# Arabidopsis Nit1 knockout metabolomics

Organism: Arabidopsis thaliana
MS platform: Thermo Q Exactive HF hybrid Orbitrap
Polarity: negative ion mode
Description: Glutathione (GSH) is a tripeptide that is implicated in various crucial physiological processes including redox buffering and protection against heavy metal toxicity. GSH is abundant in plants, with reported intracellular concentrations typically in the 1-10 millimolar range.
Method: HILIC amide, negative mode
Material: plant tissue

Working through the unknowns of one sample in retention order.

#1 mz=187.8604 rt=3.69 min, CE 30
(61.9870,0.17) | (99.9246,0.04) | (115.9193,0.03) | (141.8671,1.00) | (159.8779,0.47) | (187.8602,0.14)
Reads as inorganic or metal-containing ion.

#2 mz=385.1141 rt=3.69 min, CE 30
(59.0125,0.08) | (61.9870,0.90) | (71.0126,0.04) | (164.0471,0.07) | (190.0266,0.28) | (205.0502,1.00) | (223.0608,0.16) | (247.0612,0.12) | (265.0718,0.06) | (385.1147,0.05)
Mass differences fit C6H12O6 to 205.0502. Peaks explained: 71.0126 C3H3O2-, 59.0125 C2H3O2-. The ion is C17H21O10-. The spectrum may be mixed.

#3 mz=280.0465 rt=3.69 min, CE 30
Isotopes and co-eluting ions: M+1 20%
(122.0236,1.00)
Ion C12H10NO7-, likely [M-H]- of C12H11NO7; structure open. Likely class: Pyridines and derivatives.
Ranked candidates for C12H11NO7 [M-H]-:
- O=C1OC(C(O)COC(=O)c2cccnc2)C(O)=C1O, p=46%
- O=C1OC(C(O)CO)C(OC(=O)c2cccnc2)=C1O, p=24%
- something else, p=30%

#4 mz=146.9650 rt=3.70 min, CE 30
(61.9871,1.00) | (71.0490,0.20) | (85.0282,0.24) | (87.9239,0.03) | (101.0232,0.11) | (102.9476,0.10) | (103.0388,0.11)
Reads as inorganic or metal-containing ion. A better scan would help confirm this. The spectrum may be mixed.

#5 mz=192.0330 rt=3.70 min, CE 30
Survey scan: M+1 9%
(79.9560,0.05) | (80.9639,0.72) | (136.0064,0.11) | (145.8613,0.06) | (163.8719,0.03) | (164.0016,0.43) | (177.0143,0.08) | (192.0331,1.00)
Reads as inorganic or metal-containing ion.

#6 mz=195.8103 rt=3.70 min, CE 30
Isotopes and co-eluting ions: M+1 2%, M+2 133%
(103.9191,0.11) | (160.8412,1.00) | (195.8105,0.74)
Reads as inorganic or metal-containing ion.

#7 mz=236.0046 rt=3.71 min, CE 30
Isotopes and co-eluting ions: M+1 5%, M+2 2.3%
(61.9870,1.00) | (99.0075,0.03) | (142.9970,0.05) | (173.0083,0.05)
Low-mass fragments fit 142.9970 C5H3O5-. Ranked ion formulas (unconfirmed): C6H6NO9- 0.57; C7H10NO4S2- 0.42.

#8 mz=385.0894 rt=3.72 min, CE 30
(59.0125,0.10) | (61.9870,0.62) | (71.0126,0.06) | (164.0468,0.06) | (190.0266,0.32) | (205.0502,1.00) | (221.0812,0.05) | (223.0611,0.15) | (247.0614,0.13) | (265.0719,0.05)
Low-mass fragments fit 71.0126 C3H3O2-, 59.0125 C2H3O2-. Ranked ion formulas (unconfirmed): C16H21N2O5S2- 0.46. The spectrum may be mixed.

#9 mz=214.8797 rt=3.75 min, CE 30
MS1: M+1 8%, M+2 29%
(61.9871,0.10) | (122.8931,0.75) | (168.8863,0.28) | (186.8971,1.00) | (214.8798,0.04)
Reads as inorganic or metal-containing ion.

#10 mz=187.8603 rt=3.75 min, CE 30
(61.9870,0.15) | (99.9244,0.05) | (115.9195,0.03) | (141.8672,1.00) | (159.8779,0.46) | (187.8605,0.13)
Reads as inorganic or metal-containing ion.

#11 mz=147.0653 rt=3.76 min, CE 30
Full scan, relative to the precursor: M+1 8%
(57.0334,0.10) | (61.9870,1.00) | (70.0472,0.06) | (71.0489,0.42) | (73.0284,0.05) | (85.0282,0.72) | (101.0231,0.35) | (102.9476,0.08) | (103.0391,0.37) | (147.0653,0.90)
Mass differences fit C2H6O to 101.0231. Main product ions: 103.0391 C4H7O3-, 101.0231 C4H5O3-, 85.0282 C4H5O2-, 73.0284 C3H5O2-, 71.0489 C4H7O-, 57.0334 C3H5O-. The ion is C6H11O4-.

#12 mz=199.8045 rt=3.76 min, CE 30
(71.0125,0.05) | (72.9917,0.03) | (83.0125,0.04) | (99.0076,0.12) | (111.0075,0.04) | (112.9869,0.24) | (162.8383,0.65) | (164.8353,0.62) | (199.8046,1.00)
Reads as inorganic or metal-containing ion.

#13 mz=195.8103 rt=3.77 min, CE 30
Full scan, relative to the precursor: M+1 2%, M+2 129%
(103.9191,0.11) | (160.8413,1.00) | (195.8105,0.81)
Reads as inorganic or metal-containing ion.

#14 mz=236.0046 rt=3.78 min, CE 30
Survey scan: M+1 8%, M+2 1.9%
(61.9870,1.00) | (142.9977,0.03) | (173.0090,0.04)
Ranked ion formulas (unconfirmed): C6H6NO9- 0.64; C7H10NO4S2- 0.36.

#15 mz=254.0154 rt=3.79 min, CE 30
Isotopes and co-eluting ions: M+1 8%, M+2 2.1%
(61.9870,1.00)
Ranked ion formulas (unconfirmed): C7H12NO5S2- 0.46.

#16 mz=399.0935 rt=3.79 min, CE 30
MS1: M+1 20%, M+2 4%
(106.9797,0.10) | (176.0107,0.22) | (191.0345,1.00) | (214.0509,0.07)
[M+HCOO]- of C16H18O9; a weak lead is Scopolin, COc1cc2ccc(=O)oc2cc1OC1OC(CO)C(O)C(O)C1O or something close to it.
Ranked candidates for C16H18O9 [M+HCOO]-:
- Scopolin, COc1cc2ccc(=O)oc2cc1OC1OC(CO)C(O)C(O)C1O, p=56%
- Magnolioside, COc1cc2oc(=O)ccc2cc1OC1OC(CO)C(O)C(O)C1O, p=13%
- something else, p=31%

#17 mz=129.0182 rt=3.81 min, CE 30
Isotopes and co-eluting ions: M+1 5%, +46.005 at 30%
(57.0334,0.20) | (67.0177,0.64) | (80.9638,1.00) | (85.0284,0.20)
Mass differences fit CO2 to 85.0284. The ion is C5H5O4-.

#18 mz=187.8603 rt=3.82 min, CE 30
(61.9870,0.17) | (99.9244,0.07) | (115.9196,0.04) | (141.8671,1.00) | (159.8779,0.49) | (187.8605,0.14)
Reads as inorganic or metal-containing ion.

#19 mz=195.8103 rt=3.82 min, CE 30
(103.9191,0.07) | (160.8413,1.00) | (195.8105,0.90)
Reads as inorganic or metal-containing ion.

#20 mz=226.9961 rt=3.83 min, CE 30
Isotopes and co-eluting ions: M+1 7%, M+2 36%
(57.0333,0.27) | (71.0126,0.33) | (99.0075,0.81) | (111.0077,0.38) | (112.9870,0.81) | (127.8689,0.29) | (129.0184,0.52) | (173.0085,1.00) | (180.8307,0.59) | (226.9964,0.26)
Ion formula probably C6H8ClO7-.
Ranked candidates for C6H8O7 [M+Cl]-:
- O=C1OC(C(O)CO)C2(O)OC12O, p=13%
- 5-[(1S)-1,2-dihydroxyethyl]-3,3-dihydroxyoxolane-2,4-dione, O=C1OC(C(O)CO)C(=O)C1(O)O, p=12%
- something else, p=75%

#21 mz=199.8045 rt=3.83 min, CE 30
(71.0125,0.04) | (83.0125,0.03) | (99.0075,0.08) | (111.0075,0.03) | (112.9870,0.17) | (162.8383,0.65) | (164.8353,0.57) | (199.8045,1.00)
Reads as inorganic or metal-containing ion.

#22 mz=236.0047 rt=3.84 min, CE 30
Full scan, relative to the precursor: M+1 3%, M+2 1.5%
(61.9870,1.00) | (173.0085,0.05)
Low-mass fragments fit 173.0085 C6H5O6-. Ranked ion formulas (unconfirmed): C6H6NO9- 0.65; C7H10NO4S2- 0.34.

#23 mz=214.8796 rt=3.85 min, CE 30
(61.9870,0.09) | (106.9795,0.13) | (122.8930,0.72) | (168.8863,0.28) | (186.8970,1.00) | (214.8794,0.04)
Reads as inorganic or metal-containing ion.

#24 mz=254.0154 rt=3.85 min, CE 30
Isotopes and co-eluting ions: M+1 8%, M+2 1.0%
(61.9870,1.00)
Reads as inorganic or metal-containing ion.

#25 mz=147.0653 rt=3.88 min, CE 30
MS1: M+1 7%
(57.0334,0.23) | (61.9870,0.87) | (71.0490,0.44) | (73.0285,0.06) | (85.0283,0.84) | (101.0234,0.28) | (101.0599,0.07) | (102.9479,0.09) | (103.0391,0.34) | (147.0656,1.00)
Mass differences fit C2H6O to 101.0234. Main product ions: 103.0391 C4H7O3-, 101.0234 C4H5O3-, 85.0283 C4H5O2-, 71.0490 C4H7O-. The ion is C6H11O4-.

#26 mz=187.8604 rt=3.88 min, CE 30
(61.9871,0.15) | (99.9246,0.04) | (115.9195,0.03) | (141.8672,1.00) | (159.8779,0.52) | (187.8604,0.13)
Reads as inorganic or metal-containing ion.

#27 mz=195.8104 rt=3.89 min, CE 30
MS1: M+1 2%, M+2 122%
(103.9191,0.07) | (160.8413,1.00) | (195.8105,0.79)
Reads as inorganic or metal-containing ion.

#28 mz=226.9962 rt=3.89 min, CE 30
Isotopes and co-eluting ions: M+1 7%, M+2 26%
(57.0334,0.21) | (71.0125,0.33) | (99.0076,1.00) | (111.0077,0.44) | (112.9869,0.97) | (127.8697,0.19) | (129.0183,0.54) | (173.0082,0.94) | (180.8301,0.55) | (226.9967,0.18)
Fragment formulas: 173.0082 C6H5O6-, 129.0183 C5H5O4-, 112.9869 C4HO4-, 99.0076 C4H3O3-. Ion formula probably C6H8ClO7-.
Ranked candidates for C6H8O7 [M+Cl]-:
- O=C1OC(C(O)CO)C2(O)OC12O, p=13%
- 5-[(1S)-1,2-dihydroxyethyl]-3,3-dihydroxyoxolane-2,4-dione, O=C1OC(C(O)CO)C(=O)C1(O)O, p=12%
- something else, p=75%

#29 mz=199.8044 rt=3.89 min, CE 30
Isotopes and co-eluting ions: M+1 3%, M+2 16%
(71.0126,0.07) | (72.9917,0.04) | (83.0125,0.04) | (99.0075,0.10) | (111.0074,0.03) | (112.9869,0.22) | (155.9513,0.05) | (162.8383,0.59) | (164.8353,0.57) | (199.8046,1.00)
Reads as inorganic or metal-containing ion.

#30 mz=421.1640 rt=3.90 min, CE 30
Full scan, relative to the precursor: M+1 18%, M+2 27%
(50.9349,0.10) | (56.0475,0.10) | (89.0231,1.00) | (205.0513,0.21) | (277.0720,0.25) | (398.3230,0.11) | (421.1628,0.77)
Low-mass fragments fit 89.0231 C3H5O3-. Commonly read as 89.0231 (lactate), though other structures fit. Ranked ion formulas (unconfirmed): C17H29N2O8S- 0.11.

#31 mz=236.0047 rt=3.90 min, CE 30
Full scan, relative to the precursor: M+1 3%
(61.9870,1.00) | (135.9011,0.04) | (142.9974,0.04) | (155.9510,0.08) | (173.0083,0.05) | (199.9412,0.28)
Ranked ion formulas (unconfirmed): C6H6NO9- 0.83; C7H10NO4S2- 0.10.

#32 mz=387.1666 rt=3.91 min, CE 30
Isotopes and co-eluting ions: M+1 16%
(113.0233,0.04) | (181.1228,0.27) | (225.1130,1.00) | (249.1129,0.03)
Mass differences fit C6H10O5 to 225.1130. Ion C18H27O9-, likely [M-H]- of C18H28O9; structure open.

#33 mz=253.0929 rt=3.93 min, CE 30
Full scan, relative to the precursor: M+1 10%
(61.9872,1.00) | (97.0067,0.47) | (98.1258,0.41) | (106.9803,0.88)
Ion formula probably C9H17O8-. A better scan would help confirm this. Much of the strong signal is not assigned to this ion.

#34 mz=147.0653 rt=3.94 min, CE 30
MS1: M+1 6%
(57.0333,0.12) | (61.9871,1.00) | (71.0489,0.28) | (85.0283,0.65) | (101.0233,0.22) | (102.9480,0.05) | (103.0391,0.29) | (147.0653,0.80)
Mass differences fit C2H6O to 101.0233. The ion is C6H11O4-.
